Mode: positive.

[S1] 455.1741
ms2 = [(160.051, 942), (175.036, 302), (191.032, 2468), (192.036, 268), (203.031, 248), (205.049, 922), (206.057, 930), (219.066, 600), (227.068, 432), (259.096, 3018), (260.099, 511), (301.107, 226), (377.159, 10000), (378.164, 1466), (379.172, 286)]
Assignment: Ion formula probably C26H23N4O4+. This ion alone may not settle the call. Eluted at 177 s.

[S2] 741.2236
ms2 = [(85.030, 262), (287.000, 220), (287.056, 10000, "C15H11O6+"), (288.059, 1515), (433.116, 3284), (434.122, 776), (449.108, 270), (595.175, 269)]
Assignment: [M+H]+ of C33H40O19; a weak lead is CC1OC(Oc2c(-c3ccc(O)cc3)oc3cc(OC4OC(CO)C(O)C(O)C4OC4OC(C)C(O)C(O)C4O)cc(O)c3c2=O)C(O)C(O)C1O or something close to it. Likely class: Flavonoids. Eluted at 108 s.
Ranked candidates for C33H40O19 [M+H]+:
- CC1OC(Oc2cc(O)c3c(=O)c(OC4OC(C)C(O)C(O)C4OC4OC(CO)C(O)C(O)C4O)c(-c4ccc(O)cc4)oc3c2)C(O)C(O)C1O 0.13
- CC1OC(Oc2cc(O)c3c(=O)c(OC4OC(C)C(OC5OC(CO)C(O)C(O)C5O)C(O)C4O)c(-c4ccc(O)cc4)oc3c2)C(O)C(O)C1O 0.13
- Kaempferol-3-Glucoside-2''-Rhamnoside-7-Rhamnoside, CC1OC(Oc2cc(O)c3c(=O)c(OC4OC(CO)C(O)C(O)C4OC4OC(C)C(O)C(O)C4O)c(-c4ccc(O)cc4)oc3c2)C(O)C(O)C1O 0.08
- CC1OC(Oc2c(-c3ccc(O)cc3)oc3cc(OC4OC(CO)C(O)C(O)C4OC4OC(C)C(O)C(O)C4O)cc(O)c3c2=O)C(O)C(O)C1O 0.08
- something else 0.58

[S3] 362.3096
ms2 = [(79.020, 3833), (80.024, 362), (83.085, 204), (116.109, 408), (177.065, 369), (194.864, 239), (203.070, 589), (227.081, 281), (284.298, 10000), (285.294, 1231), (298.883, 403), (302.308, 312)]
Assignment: Ion formula probably C23H40NO2+. A better scan would help confirm this. Much of the strong signal is not assigned to this ion. Eluted at 293 s.

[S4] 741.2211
ms2 = [(71.048, 247), (85.027, 249), (287.056, 10000, "C15H11O6+"), (288.057, 1368), (433.116, 2734), (434.118, 560), (595.169, 276)]
Assignment: [M+H]+ of C33H40O19; a weak lead is CC1OC(Oc2c(-c3ccc(O)cc3)oc3cc(OC4OC(CO)C(O)C(O)C4OC4OC(C)C(O)C(O)C4O)cc(O)c3c2=O)C(O)C(O)C1O or something close to it. Likely class: Flavonoids. Eluted at 109 s.
Ranked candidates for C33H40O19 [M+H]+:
- CC1OC(Oc2cc(O)c3c(=O)c(OC4OC(C)C(O)C(O)C4OC4OC(CO)C(O)C(O)C4O)c(-c4ccc(O)cc4)oc3c2)C(O)C(O)C1O 0.13
- CC1OC(Oc2cc(O)c3c(=O)c(OC4OC(C)C(OC5OC(CO)C(O)C(O)C5O)C(O)C4O)c(-c4ccc(O)cc4)oc3c2)C(O)C(O)C1O 0.13
- Kaempferol-3-Glucoside-2''-Rhamnoside-7-Rhamnoside, CC1OC(Oc2cc(O)c3c(=O)c(OC4OC(CO)C(O)C(O)C4OC4OC(C)C(O)C(O)C4O)c(-c4ccc(O)cc4)oc3c2)C(O)C(O)C1O 0.08
- CC1OC(Oc2c(-c3ccc(O)cc3)oc3cc(OC4OC(CO)C(O)C(O)C4OC4OC(C)C(O)C(O)C4O)cc(O)c3c2=O)C(O)C(O)C1O 0.08
- something else 0.58

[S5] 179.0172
ms2 = [(101.004, 10000, "C2H6NaOS+"), (110.004, 1257), (140.012, 787), (142.977, 1093), (143.960, 641), (144.991, 767), (159.004, 3447)]
Assignment: Ion formula probably C4H12NaO2S2+. A better scan would help confirm this. Eluted at 54 s.

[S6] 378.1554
ms2 = [(147.044, 327), (175.040, 2803, "C10H7O3+"), (176.046, 357), (187.040, 1432, "C11H7O3+"), (203.070, 10000, "C12H11O3+"), (204.073, 604), (227.071, 240), (245.084, 823)]
Assignment: Ion formula probably C19H24NO7+. Eluted at 184 s.

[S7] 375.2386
ms2 = [(81.067, 503), (85.025, 596), (85.063, 384), (93.066, 438), (95.085, 1794, "C7H11+"), (99.079, 321), (107.085, 1447, "C8H11+"), (109.100, 1161, "C8H13+"), (111.082, 936, "C7H11O+"), (112.082, 640), (121.102, 5142, "C9H13+"), (122.104, 1099), (123.084, 499), (125.095, 208), (125.133, 676, "C9H17+"), (135.116, 1009, "C10H15+"), (137.131, 500), (158.997, 252), (177.163, 10000, "C13H21+"), (178.167, 420), (195.174, 2607, "C13H23O+"), (213.183, 791, "C13H25O2+")]
Assignment: [M+H]+ of C19H34O7; a weak lead is Tsangane L 3-glucoside, CC1=C(CCC(C)O)C(C)(C)CC(OC2OC(CO)C(O)C(O)C2O)C1 or something close to it. Likely class: Prenol lipids. Eluted at 130 s.
Ranked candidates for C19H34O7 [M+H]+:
- Tsangane L 3-glucoside, CC1=C(CCC(C)O)C(C)(C)CC(OC2OC(CO)C(O)C(O)C2O)C1 0.33
- CC1=C(CCC(C)OC2OC(CO)C(O)C(O)C2O)C(C)(C)CC(O)C1 0.12
- something else 0.55

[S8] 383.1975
ms2 = [(168.084, 160), (180.077, 220), (182.094, 192), (195.090, 278, "C13H11N2+"), (204.082, 1034, "C15H10N+"), (205.081, 177), (206.097, 417, "C15H12N+"), (217.091, 160), (218.097, 383, "C16H12N+"), (219.107, 355), (220.115, 252, "C16H14N+"), (221.099, 226), (230.096, 337), (246.092, 315), (246.130, 231, "C18H16N+"), (247.128, 198), (248.111, 502), (263.156, 205, "C18H19N2+"), (351.170, 1508, "C21H23N2O3+"), (352.174, 533), (365.189, 248, "C22H25N2O3+"), (383.198, 10000, "C22H27N2O4+ precursor")]
Assignment: Likely formula C22H26N2O4 ([M+H]+, ion C22H27N2O4+). Eluted at 122 s.
Ranked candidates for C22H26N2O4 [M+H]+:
- COC(=O)C1=C2Nc3ccccc3C23CCN2CC(C(C)OC(C)=O)C1CC23 0.39
- COC(=O)C1=C2Nc3ccccc3C23CCN2CCC1C(C(C)OC(C)=O)C23 (in silico) 0.05
- something else 0.56

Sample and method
Mass spectrometer: Maxis II HD Bruker q-TOF
Material: (E)-1-(2,6-dihydroxy-4-methoxyphenyl)-3-phenylprop-2-en-1-one
Run type: standard
Project: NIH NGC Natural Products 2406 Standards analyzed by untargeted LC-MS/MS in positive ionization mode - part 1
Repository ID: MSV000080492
